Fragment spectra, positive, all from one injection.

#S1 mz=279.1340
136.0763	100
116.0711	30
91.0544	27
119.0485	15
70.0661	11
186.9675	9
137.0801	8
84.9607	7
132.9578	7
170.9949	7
Likely tyrosyl-proline, NC(Cc1ccc(O)cc1)C(=O)N1CCCC1C(=O)O or a close isomer (C14H18N2O4, [M+H]+). This scan alone may not settle the call. It comes off at 0.9 min.
Peak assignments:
- 70.0661: C4H8N+
- 91.0544: C7H7+
- 116.0711: C5H10NO2+
- 119.0485: C8H7O+
- 136.0763: C8H10NO+
Chance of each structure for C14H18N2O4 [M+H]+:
- tyrosyl-proline, NC(Cc1ccc(O)cc1)C(=O)N1CCCC1C(=O)O: 0.86
- something else: 0.14

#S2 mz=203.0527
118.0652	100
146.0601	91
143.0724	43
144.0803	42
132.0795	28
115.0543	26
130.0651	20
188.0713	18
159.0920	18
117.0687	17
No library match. No formula scored well. Fragments with one fitting formula: 130.0651 C9H8N+, 115.0543 C9H7+. It comes off at 1.2 min.

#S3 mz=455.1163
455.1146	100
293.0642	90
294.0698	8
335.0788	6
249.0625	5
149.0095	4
Ion C18H24NaO12+, likely [M+Na]+ of C18H24O12; structure open. This scan alone may not settle the call. It comes off at 1.2 min.
Peak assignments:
- 293.0642: C12H14NaO7+
- 455.1146: precursor
Chance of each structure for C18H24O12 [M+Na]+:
- Griselinoside, COC(=O)C1=COC(OC2OC(CO)C(O)C(O)C2O)C2C(C(=O)OC)CC(=O)C12: 0.23
- Asperulosidic acid, CC(=O)OCC1=CC(O)C2C(C(=O)O)=COC(OC3OC(CO)C(O)C(O)C3O)C12: 0.08
- something else: 0.69

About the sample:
Source given for the study: food metagenome
Mass spectrometer: maXis
Preparation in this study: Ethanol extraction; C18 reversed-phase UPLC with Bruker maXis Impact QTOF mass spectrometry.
Material: food
Extract: ethanol
Method: C18 RP-UPLC, Bruker maXis Impact QTOF
Data set: ONR - Human Diet - QTOF
Keywords: food
